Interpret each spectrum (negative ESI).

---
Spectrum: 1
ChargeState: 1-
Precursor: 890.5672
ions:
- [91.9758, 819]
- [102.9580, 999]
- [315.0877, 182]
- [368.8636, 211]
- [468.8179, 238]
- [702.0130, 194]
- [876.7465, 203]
Ion formula probably C47H86ClNO10P-. Another ion of the same compound would help confirm this. tR 12.8 min. Collision energy 27.5.

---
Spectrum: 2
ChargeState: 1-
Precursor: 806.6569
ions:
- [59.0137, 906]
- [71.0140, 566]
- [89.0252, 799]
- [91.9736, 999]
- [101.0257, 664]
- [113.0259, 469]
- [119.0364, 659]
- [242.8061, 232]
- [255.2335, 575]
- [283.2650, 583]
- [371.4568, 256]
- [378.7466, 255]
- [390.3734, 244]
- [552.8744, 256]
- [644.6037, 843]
Neutral losses: C6H10O5 to 644.6037. The ion is C48H88NO8-. Estimated probability 0.97. tR 13.6 min. Collision energy 27.5.

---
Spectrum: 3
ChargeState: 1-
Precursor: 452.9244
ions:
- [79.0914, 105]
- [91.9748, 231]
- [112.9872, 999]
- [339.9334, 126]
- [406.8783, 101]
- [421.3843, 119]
Reads as inorganic or metal-containing ion. Estimated probability 0.65. tR 18.7 min. Collision energy 27.5.

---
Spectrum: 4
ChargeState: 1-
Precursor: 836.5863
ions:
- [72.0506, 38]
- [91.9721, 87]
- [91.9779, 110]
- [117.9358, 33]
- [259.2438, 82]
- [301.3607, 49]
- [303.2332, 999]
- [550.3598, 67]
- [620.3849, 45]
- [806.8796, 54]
C47H83NO9P-; most likely C46H82NO7P as [M+HCOO]-. No structure assigned. Likely class: Glycerophospholipids. A better scan would help confirm this. Estimated probability 0.78. tR 13.8 min. Collision energy 27.5.

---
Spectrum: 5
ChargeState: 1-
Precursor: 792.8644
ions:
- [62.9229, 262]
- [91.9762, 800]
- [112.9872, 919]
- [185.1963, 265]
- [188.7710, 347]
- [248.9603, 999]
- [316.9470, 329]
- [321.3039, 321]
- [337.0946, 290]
Reads as salt cluster ion (C12H12O24Na11-). Estimated probability 0.64. tR 18.6 min. Collision energy 27.5.

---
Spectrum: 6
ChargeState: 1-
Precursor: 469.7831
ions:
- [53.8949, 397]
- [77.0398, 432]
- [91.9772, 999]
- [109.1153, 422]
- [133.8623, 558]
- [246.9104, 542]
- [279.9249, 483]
Reads as inorganic or metal-containing ion. Estimated probability 0.65. tR 37.5 min. Collision energy 27.5.

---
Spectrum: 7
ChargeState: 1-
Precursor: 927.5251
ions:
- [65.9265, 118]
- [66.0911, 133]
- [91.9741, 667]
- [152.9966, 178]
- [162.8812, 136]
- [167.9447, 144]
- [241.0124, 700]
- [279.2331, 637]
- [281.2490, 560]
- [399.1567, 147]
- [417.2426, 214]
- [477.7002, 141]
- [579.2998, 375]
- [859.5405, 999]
The ion is C46H81NaO15P-. Another ion of the same compound would help confirm this. tR 8.2 min. Collision energy 27.5.

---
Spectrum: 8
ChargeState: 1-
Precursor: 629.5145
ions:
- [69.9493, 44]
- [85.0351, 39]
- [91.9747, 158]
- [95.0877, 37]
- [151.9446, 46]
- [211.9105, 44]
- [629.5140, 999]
Reads as inorganic or metal-containing ion. Estimated probability 0.65. tR 9.0 min. Collision energy 27.5.

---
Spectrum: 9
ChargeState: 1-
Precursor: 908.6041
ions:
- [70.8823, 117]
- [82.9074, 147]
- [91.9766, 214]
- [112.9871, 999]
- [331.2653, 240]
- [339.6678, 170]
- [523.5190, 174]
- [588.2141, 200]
Ion formula probably C50H87NO11P-. A better scan would help confirm this. tR 12.4 min. Collision energy 27.5.

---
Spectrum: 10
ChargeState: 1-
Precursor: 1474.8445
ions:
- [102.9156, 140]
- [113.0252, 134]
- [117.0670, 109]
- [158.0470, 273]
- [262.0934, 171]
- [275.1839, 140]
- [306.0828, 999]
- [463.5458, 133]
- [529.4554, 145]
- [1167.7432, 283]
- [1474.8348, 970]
Low-mass fragments fit 117.0670 C4H9N2O2-, 113.0252 C5H5O3-. tR 8.2 min. Collision energy 27.5.

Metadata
Mass spectrometer: Thermo Q Exactive Orbitrap
This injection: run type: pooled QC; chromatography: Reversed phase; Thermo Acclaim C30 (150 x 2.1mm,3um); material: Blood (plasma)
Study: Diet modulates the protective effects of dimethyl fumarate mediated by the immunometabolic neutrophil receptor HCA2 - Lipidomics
